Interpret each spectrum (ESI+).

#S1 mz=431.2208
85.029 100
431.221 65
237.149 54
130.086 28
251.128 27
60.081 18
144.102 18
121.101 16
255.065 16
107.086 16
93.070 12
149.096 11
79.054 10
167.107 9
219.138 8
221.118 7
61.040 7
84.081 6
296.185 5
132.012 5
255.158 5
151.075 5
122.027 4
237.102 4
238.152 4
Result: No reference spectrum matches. Formula candidates: C20H35N2O6S+ 0.56. The first would be C20H34N2O6S as [M+H]+. If C20H35N2O6S+: assigned ions: 296.185 C16H26NO4+, 255.158 C14H23O4+, 255.065 C7H15N2O6S+, 251.128 C14H19O4+, 237.149 C14H21O3+, 237.102 C15H13N2O+, 221.118 C13H17O3+, 219.138 C14H19O2+, 167.107 C10H15O2+, 151.075 C9H11O2+, 149.096 C10H13O+, 144.102 C7H14NO2+, 132.012 C4H6NO2S+, 130.086 C6H12NO2+, 122.027 C3H8NO2S+, 121.101 C9H13+, 107.086 C8H11+, 93.070 C7H9+, 85.029 C4H5O2+, 84.081 C5H10N+, 79.054 C6H7+, 60.081 C3H10N+. Retention time: 162 s.

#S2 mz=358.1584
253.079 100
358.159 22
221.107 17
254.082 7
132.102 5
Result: Ion C19H24N3O2S+, likely [M+H]+ of C19H23N3O2S; structure open. Confidence 0.80. Retention time: 168 s.
Peak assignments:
- 132.102 C6H14NO2+
- 221.107 C15H13N2+
- 253.079 C15H13N2S+
- 358.159 C19H24N3O2S+ precursor
Candidates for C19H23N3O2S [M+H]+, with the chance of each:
- OCCN(CCO)CCN=C1Nc2ccccc2Sc2ccccc21 (in silico) 0.17
- OCCOCCNCCN=C1Nc2ccccc2Sc2ccccc21 (in silico) 0.05
- other 0.78

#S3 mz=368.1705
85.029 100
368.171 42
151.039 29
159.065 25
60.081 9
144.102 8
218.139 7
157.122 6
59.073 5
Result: Tentative composition C18H26NO7+. Confidence 0.70. Retention time: 164 s.
Peak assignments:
- 60.081 C3H10N+
- 85.029 C4H5O2+
- 144.102 C7H14NO2+
- 151.039 C8H7O3+
- 157.122 C9H17O2+
- 159.065 C7H11O4+
- 218.139 C10H20NO4+
- 368.171 C18H26NO7+ precursor

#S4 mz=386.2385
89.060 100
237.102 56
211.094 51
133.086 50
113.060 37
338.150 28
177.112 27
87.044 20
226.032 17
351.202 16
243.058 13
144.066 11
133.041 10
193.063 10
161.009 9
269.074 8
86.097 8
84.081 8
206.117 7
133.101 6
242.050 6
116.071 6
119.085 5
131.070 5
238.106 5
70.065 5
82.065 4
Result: Ion C16H36NO9+, likely [M+NH4]+ of C16H32O9; structure open. Confidence 0.77. Retention time: 161 s.
Peak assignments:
- 87.044 C4H7O2+
- 89.060 C4H9O2+
- 113.060 C6H9O2+
- 119.085 C9H11+
- 131.070 C6H11O3+
- 133.086 C6H13O3+
- 133.101 C10H13+
- 161.009 C5H5O6+
- 177.112 C8H17O4+
- 206.117 C12H16NO2+
- 351.202 C16H31O8+ (H2O + NH3 lost)

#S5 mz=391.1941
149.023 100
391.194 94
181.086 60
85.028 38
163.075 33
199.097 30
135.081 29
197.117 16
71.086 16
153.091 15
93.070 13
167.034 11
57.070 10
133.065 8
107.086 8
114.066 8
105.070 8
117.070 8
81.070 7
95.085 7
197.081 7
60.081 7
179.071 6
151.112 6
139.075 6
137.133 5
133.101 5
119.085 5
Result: Ion C16H32NaO9+, likely [M+Na]+ of C16H32O9; structure open. Another ion of the same compound would help confirm this. Confidence 0.75. Retention time: 162 s.
Peak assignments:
- 57.070 C4H9+
- 71.086 C5H11+
- 81.070 C6H9+
- 85.028 C4H5O2+
- 93.070 C7H9+
- 95.085 C7H11+
- 105.070 C8H9+
- 107.086 C8H11+
- 117.070 C9H9+
- 119.085 C9H11+
- 133.065 C9H9O+
- 133.101 C10H13+
- 135.081 C9H11O+
- 137.133 C10H17+
- 139.075 C8H11O2+
- 149.023 C8H5O3+
- 151.112 C10H15O+
- 153.091 C9H13O2+
- 163.075 C10H11O2+
- 167.034 C8H7O4+
- 179.071 C10H11O3+
- 181.086 C10H13O3+
- 197.081 C10H13O4+
- 197.117 C11H17O3+
- 199.097 C10H15O4+
- 391.194 C16H32NaO9+ precursor

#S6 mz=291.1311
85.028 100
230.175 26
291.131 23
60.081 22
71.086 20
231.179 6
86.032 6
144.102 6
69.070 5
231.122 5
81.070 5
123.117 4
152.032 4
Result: Ion C13H20N2NaO4+, likely [M+Na]+ of C13H20N2O4; structure open. Confidence 0.78. Retention time: 163 s.
Peak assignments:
- 60.081 C3H10N+
- 69.070 C5H9+
- 71.086 C5H11+
- 81.070 C6H9+
- 85.028 C4H5O2+
- 123.117 C9H15+
- 144.102 C7H14NO2+
- 152.032 C5H7NNaO3+
- 291.131 C13H20N2NaO4+ precursor

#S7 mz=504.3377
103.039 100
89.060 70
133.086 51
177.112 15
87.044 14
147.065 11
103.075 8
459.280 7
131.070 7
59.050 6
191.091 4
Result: Ion C22H50NO11+, likely [M+NH4]+ of C22H46O11; structure open. Class: Organooxygen compounds. Confidence 0.76. Retention time: 165 s.
Peak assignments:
- 59.050 C3H7O+
- 87.044 C4H7O2+
- 89.060 C4H9O2+
- 103.039 C4H7O3+
- 103.075 C5H11O2+
- 131.070 C6H11O3+
- 133.086 C6H13O3+
- 147.065 C6H11O4+
- 177.112 C8H17O4+
- 191.091 C8H15O5+
- 459.280 C20H43O11+ (C2H7N lost)
Candidates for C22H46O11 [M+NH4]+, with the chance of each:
- CCOCCOCCOCCOCCOCCOCCOCCOCCOCCOCCO 0.30
- other 0.70

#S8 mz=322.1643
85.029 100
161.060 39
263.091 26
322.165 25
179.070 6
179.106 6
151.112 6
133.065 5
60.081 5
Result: Tentative composition C17H24NO5+. Confidence 0.81. Retention time: 165 s.
Peak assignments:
- 60.081 C3H10N+
- 85.029 C4H5O2+
- 133.065 C9H9O+
- 151.112 C10H15O+
- 161.060 C10H9O2+
- 179.070 C10H11O3+
- 179.106 C11H15O2+
- 263.091 C14H15O5+ (C3H9N lost)
- 322.165 C17H24NO5+ precursor

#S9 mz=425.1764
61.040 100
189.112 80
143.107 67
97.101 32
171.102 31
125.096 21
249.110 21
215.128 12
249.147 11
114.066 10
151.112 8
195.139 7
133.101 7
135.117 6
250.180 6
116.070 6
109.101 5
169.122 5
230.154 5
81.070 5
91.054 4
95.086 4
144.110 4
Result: Ion C19H30NaO9+, likely [M+Na]+ of C19H30O9; structure open. A better scan would help confirm this. Confidence 0.74. Retention time: 164 s.
Peak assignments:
- 81.070 C6H9+
- 91.054 C7H7+
- 95.086 C7H11+
- 97.101 C7H13+
- 109.101 C8H13+
- 125.096 C8H13O+
- 133.101 C10H13+
- 135.117 C10H15+
- 143.107 C8H15O2+
- 151.112 C10H15O+
- 169.122 C10H17O2+
- 171.102 C9H15O3+
- 189.112 C9H17O4+
- 215.128 C11H19O4+
- 249.110 C12H18NaO4+
- 249.147 C13H22NaO3+

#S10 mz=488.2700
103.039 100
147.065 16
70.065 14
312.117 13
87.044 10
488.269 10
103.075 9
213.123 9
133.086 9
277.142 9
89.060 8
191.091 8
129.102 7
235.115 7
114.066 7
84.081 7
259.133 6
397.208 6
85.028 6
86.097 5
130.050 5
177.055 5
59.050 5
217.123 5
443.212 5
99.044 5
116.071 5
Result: Tentative composition C20H42NO12+. Confidence 0.51. Retention time: 161 s.
Peak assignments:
- 59.050 C3H7O+
- 85.028 C4H5O2+
- 87.044 C4H7O2+
- 89.060 C4H9O2+
- 99.044 C5H7O2+
- 103.039 C4H7O3+
- 103.075 C5H11O2+
- 133.086 C6H13O3+
- 147.065 C6H11O4+
- 177.055 C10H9O3+
- 191.091 C8H15O5+
- 217.123 C14H17O2+
- 259.133 C16H19O3+
- 397.208 C17H33O10+ (C3H9NO2 lost)
- 443.212 C18H35O12+ (C2H7N lost)
- 488.269 C20H42NO12+ precursor
Candidates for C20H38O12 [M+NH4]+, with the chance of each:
- COC(=O)CCOCCOCCOCCOCCOCCOCCOCCOCC(=O)O 0.11
- COC(=O)COCCOCCOCCOCCOCCOCCOCCOCC(=O)OC 0.06
- CC(=O)OCCOCCOCCOCCOCCOCCOCCOCCOCC(=O)O 0.05
- other 0.78

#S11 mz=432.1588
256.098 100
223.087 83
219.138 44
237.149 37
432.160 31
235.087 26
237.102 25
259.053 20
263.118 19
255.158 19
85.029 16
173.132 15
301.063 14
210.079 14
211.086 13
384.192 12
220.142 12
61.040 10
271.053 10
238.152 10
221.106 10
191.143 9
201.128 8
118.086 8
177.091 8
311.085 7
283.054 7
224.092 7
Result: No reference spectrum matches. Formula candidates: C21H26N3O5S+ 0.79. The first would be C21H25N3O5S as [M+H]+. If C21H26N3O5S+: peaks explained: 384.192 C21H26N3O4+, 311.085 C17H15N2O2S+, 301.063 C15H13N2O3S+, 283.054 C15H11N2O2S+, 271.053 C14H11N2O2S+, 263.118 C17H15N2O+, 259.053 C13H11N2O2S+, 256.098 C15H14NO3+, 237.149 C14H21O3+, 237.102 C15H13N2O+, 235.087 C15H11N2O+, 223.087 C14H11N2O+, 221.106 C15H13N2+, 219.138 C14H19O2+, 211.086 C13H11N2O+, 201.128 C14H17O+, 191.143 C13H19O+, 177.091 C11H13O2+, 173.132 C13H17+, 118.086 C5H12NO2+, 85.029 C4H5O2+. Retention time: 166 s.

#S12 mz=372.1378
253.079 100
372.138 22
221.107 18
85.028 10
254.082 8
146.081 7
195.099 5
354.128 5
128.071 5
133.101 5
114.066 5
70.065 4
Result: Ion C19H22N3O3S+, likely [M+H]+ of C19H21N3O3S; structure open. Confidence 0.83. Retention time: 168 s.
Peak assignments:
- 70.065 C4H8N+
- 85.028 C4H5O2+
- 114.066 C4H8N3O+
- 128.071 C6H10NO2+
- 133.101 C10H13+
- 146.081 C6H12NO3+
- 221.107 C15H13N2+
- 253.079 C15H13N2S+
- 354.128 C19H20N3O2S+ (H2O lost)
- 372.138 C19H22N3O3S+ precursor

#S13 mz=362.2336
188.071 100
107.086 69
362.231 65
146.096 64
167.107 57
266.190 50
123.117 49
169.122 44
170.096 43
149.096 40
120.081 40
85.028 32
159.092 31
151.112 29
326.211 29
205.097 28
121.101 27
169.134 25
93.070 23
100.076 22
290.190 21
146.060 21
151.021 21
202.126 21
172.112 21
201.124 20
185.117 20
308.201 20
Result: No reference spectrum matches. Formula candidates: C21H32NO4+ 0.82. The first would be C21H31NO4 as [M+H]+. If C21H32NO4+: peaks explained: 326.211 C21H28NO2+, 308.201 C21H26NO+, 290.190 C21H24N+, 266.190 C19H24N+, 188.071 C11H10NO2+, 185.117 C10H17O3+, 172.112 C12H14N+, 170.096 C12H12N+, 169.122 C10H17O2+, 167.107 C10H15O2+, 151.112 C10H15O+, 149.096 C10H13O+, 146.096 C10H12N+, 146.060 C9H8NO+, 123.117 C9H15+, 121.101 C9H13+, 120.081 C8H10N+, 107.086 C8H11+, 100.076 C5H10NO+, 93.070 C7H9+, 85.028 C4H5O2+. Precursor loses 3 H2O to 308.201. Retention time: 166 s.

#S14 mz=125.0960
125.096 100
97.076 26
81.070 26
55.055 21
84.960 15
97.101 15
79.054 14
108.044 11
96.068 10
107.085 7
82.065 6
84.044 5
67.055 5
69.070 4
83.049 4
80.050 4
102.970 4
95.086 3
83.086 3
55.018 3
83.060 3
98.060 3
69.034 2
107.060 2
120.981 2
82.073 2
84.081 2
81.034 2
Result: Ion formula C8H13O+; adduct and structure open. Confidence 1.00. Retention time: 161 s.
Peak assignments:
- 55.018 C3H3O+ (C5H10 lost)
- 55.055 C4H7+ (C4H6O lost)
- 67.055 C5H7+ (C3H6O lost)
- 69.034 C4H5O+ (C4H8 lost)
- 69.070 C5H9+ (C3H4O lost)
- 79.054 C6H7+ (C2H6O lost)
- 81.034 C5H5O+ (C3H8 lost)
- 81.070 C6H9+ (C2H4O lost)
- 83.049 C5H7O+ (C3H6 lost)
- 83.086 C6H11+ (C2H2O lost)
- 95.086 C7H11+ (CH2O lost)
- 97.101 C7H13+ (CO lost)
- 107.085 C8H11+ (H2O lost)
- 125.096 C8H13O+ precursor

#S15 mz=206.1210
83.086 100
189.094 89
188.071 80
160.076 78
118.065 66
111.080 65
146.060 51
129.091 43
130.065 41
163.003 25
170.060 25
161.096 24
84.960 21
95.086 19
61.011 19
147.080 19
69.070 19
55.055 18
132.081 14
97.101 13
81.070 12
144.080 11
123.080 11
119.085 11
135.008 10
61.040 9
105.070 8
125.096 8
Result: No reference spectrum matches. Formula: undetermined. Precursor loses NH3 to 189.094. Low-mass fragments fit 129.091 C7H13O2+, 97.101 C7H13+, 83.086 C6H11+, 69.070 C5H9+, 55.055 C4H7+. Retention time: 163 s.

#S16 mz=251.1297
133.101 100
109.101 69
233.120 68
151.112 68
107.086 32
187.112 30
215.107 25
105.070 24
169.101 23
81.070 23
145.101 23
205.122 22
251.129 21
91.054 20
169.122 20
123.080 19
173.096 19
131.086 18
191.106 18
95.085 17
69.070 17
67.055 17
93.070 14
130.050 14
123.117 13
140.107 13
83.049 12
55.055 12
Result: Tentative composition C11H23O4S+. May be an in-source fragment. Confidence 0.75. Retention time: 163 s.
Peak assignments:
- 55.055 C4H7+
- 67.055 C5H7+
- 69.070 C5H9+
- 81.070 C6H9+
- 83.049 C5H7O+
- 91.054 C7H7+
- 93.070 C7H9+
- 95.085 C7H11+
- 105.070 C8H9+
- 107.086 C8H11+
- 109.101 C8H13+
- 123.080 C8H11O+
- 123.117 C9H15+
- 131.086 C10H11+
- 133.101 C10H13+
- 145.101 C11H13+
- 151.112 C10H15O+
- 169.122 C10H17O2+ (CH6O2S lost)
- 233.120 C11H21O3S+ (H2O lost)
- 251.129 C11H23O4S+ precursor

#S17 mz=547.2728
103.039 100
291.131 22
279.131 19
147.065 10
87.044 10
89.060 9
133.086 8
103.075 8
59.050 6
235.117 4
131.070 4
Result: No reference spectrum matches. Formula: undetermined. Low-mass fragments fit 133.086 C6H13O3+, 103.075 C5H11O2+, 103.039 C4H7O3+, 89.060 C4H9O2+, 87.044 C4H7O2+, 59.050 C3H7O+. Retention time: 168 s.

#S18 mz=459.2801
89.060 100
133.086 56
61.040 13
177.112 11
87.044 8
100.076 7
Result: Likely decaethylene glycol, OCCOCCOCCOCCOCCOCCOCCOCCOCCOCCO (C20H42O11, [M+H]+). Class: Organooxygen compounds. Confidence 0.89. Retention time: 165 s.
Peak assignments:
- 87.044 C4H7O2+
- 89.060 C4H9O2+ from *CCOCCO
- 133.086 C6H13O3+ from *CCOCCOCCO
- 177.112 C8H17O4+ from *CCOCCOCCOCCO
Candidates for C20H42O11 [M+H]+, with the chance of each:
- decaethylene glycol, OCCOCCOCCOCCOCCOCCOCCOCCOCCOCCO 0.89
- other 0.11

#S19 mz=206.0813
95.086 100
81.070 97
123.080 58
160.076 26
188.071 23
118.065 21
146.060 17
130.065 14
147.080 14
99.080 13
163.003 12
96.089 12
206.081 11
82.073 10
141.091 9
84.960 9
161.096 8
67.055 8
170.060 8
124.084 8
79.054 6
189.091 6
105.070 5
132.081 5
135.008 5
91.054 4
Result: Likely Indolelactic acid, O=C(O)C(O)Cc1c[nH]c2ccccc12 (C11H11NO3, [M+H]+). Confidence 0.76. Retention time: 166 s.
Peak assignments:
- 67.055 C5H7+
- 79.054 C6H7+
- 81.070 C6H9+
- 91.054 C7H7+
- 105.070 C8H9+
- 118.065 C8H8N+ from *c1c[nH]c2ccccc12
- 123.080 C8H11O+ (C3HNO2 lost)
- 130.065 C9H8N+ indolylmethyl (quinolinium)
- 132.081 C9H10N+ from *Cc1c[nH]c2ccccc12
- 146.060 C9H8NO+ (C2H4O2 lost)
- 147.080 C10H11O+ (CHNO2 lost)
- 160.076 C10H10NO+ (CH2O2 lost)
- 170.060 C11H8NO+ (2 H2O lost)
- 188.071 C11H10NO2+ (H2O lost)
- 206.081 C11H12NO3+ precursor
Candidates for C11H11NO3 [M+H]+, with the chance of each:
- Indolelactic acid, O=C(O)C(O)Cc1c[nH]c2ccccc12 0.76
- other 0.24

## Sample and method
Source: Homo sapiens
Acquired on: Q Exactive
Method: C18 RP-UHPLC, positive mode, Q Exactive
Material: urine
Data set: IIN - Seed Urine Data
Tags: Urine, Diabetes, Human
